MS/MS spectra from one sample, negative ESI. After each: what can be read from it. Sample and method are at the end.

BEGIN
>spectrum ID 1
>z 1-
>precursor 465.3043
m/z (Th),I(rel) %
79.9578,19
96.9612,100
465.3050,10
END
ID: Best ion formula, uncertain: C27H45O4S-. A better scan would help confirm this. tR 0.8 min. Energy setting: 53.

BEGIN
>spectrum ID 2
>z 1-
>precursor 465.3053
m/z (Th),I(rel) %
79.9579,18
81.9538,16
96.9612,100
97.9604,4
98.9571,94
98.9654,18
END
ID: Best ion formula, uncertain: C27H45O4S-. Some main peaks are unassigned, so the spectrum may be mixed. tR 0.9 min. Energy setting: 53.

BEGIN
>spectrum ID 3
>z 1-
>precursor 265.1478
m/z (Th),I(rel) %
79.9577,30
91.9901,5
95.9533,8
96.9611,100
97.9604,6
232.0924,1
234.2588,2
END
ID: Likely inorganic or metal-containing ion. A better scan would help confirm this. tR 0.9 min. Energy setting: 53.

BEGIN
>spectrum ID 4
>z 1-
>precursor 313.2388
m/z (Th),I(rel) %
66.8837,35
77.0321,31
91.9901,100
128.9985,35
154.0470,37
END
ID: Best ion formula, uncertain: C18H33O4-. Some main peaks are unassigned, so the spectrum may be mixed. tR 1.0 min. Energy setting: 53.

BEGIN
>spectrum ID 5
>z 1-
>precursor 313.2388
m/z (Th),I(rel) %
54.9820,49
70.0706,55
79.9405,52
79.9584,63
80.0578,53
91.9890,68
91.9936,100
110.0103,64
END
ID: Best ion formula, uncertain: C18H33O4-. A better scan would help confirm this. Some main peaks are unassigned, so the spectrum may be mixed. tR 1.0 min. Energy setting: 53.

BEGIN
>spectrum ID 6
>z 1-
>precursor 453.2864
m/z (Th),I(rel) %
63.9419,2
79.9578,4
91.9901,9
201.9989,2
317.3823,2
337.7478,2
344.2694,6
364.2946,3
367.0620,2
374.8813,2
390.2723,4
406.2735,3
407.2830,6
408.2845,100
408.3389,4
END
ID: Best ion formula, uncertain: C25H41O7-. tR 1.0 min. Energy setting: 53.

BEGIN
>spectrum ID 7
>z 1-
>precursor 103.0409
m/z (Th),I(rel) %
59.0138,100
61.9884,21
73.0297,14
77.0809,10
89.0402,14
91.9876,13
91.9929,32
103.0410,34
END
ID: Neutral losses: CH2O to 73.0297. Low-mass fragments fit 73.0297 C3H5O2-, 59.0138 C2H3O2-. tR 1.1 min. Energy setting: 53.

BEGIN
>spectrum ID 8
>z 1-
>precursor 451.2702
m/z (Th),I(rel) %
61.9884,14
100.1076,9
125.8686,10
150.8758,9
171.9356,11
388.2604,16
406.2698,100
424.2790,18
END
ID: Best ion formula, uncertain: C25H39O7-. tR 1.2 min. Energy setting: 53.

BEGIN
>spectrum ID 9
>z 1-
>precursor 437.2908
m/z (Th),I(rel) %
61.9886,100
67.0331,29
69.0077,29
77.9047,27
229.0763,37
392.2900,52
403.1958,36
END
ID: The ion is C25H41O6-. A better scan would help confirm this. Some main peaks are unassigned, so the spectrum may be mixed. tR 1.4 min. Energy setting: 53.

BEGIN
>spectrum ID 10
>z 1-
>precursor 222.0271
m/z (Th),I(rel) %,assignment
91.9914,100,
94.9804,100,CH3O3S-
170.1507,60,
173.0481,58,
END
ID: Likely formula C7H13NO3S2 ([M-H]-, ion C7H12NO3S2-). Likely class: Carboxylic acids and derivatives. A better scan would help confirm this. tR 1.5 min. Energy setting: 53.
Possible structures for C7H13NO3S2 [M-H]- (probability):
2-acetamido-3-(methylsulfanylmethylsulfanyl)propanoic acid, CSCSCC(NC(C)=O)C(=O)O (0.39)
CCSSCC(NC(C)=O)C(=O)O (in silico) (0.03)
not listed (0.58)

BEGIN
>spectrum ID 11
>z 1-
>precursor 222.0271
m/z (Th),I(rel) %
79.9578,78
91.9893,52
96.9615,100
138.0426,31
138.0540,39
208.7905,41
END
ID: Likely inorganic or metal-containing ion. tR 1.5 min. Energy setting: 53.

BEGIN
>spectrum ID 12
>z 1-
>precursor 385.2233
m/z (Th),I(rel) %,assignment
55.0188,30,C3H3O-
57.0344,28,C3H5O-
59.0138,18,C2H3O2-
60.0175,11,
68.9986,20,C3HO2-
71.0141,37,C3H3O2-
72.9934,23,C2HO3-
75.0090,100,C2H3O3-
76.0126,15,
79.9578,38,
85.0302,30,C4H5O2-
87.0101,15,
91.9921,60,
133.0426,15,
147.1000,13,
150.0961,13,
181.2125,13,
183.1549,14,
END
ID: Best ion formula, uncertain: C20H33O7-. tR 1.6 min. Energy setting: 53.

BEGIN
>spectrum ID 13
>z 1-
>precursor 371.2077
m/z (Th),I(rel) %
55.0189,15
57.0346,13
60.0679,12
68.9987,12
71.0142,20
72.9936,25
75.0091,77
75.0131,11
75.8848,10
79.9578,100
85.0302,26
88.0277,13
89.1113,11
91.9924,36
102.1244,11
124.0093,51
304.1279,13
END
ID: Best ion formula, uncertain: C19H31O7-. A better scan would help confirm this. Some main peaks are unassigned, so the spectrum may be mixed. tR 1.6 min. Energy setting: 53.

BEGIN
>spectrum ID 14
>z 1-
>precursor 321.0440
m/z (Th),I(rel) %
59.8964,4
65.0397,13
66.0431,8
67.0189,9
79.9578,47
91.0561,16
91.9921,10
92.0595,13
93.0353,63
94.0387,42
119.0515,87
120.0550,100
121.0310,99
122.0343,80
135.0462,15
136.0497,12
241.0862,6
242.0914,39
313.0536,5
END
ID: Likely formula C15H14O6S ([M-H]-, ion C15H13O6S-). tR 1.6 min. Energy setting: 53.

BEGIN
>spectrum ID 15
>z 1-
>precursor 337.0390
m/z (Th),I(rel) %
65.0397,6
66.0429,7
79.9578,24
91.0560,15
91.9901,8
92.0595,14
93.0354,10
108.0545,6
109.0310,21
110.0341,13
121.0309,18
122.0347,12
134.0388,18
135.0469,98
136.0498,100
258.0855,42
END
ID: The ion is C15H13O7S-. A better scan would help confirm this. Some main peaks are unassigned, so the spectrum may be mixed. tR 1.7 min. Energy setting: 53.

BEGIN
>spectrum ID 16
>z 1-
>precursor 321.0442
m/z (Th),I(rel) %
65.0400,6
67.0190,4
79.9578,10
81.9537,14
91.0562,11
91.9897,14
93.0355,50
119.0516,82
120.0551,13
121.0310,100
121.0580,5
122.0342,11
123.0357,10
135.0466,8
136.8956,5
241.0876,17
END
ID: The ion is C15H13O6S-. tR 1.7 min. Energy setting: 53.

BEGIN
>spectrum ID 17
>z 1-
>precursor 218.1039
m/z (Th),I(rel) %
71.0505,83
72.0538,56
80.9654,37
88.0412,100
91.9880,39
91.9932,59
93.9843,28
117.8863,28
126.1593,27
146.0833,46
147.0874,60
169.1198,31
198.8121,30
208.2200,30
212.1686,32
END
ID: Likely formula C9H17NO5 ([M-H]-, ion C9H16NO5-). Some main peaks are unassigned, so the spectrum may be mixed. tR 1.7 min. Energy setting: 53.

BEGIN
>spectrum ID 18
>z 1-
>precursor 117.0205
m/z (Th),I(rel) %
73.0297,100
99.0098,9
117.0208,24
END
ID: Likely inorganic or metal-containing ion. A better scan would help confirm this. tR 1.8 min. Energy setting: 53.

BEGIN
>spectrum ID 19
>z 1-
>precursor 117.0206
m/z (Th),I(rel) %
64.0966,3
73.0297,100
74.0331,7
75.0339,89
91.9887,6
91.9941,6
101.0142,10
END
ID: Neutral losses: CO2 to 73.0297. Low-mass fragments fit 73.0297 C3H5O2-. tR 1.9 min. Energy setting: 53.

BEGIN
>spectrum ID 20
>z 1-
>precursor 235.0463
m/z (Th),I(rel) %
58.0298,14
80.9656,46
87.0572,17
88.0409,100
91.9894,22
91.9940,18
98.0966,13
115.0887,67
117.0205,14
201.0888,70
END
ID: Best ion formula, uncertain: C8H11O8-. A better scan would help confirm this. Some main peaks are unassigned, so the spectrum may be mixed. tR 1.9 min. Energy setting: 53.

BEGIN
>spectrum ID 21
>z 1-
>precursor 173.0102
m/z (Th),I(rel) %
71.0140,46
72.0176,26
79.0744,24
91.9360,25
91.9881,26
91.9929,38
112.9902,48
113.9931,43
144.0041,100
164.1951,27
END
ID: Neutral losses: C2H4O2 to 112.9902. Low-mass fragments fit 71.0140 C3H3O2-. tR 2.1 min. Energy setting: 53.

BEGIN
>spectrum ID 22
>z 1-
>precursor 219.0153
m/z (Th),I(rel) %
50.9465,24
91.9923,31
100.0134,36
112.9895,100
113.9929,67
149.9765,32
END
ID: The ion is C7H7O8-. A better scan would help confirm this. Some main peaks are unassigned, so the spectrum may be mixed. tR 2.1 min. Energy setting: 53.

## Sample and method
MS platform: Thermo Q Exactive Orbitrap
Study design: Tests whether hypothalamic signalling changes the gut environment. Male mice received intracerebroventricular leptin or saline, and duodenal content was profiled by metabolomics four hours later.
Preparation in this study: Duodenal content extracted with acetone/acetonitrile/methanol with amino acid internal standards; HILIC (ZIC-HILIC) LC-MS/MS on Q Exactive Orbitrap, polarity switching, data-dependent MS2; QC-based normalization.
Run type: pooled QC
Sample: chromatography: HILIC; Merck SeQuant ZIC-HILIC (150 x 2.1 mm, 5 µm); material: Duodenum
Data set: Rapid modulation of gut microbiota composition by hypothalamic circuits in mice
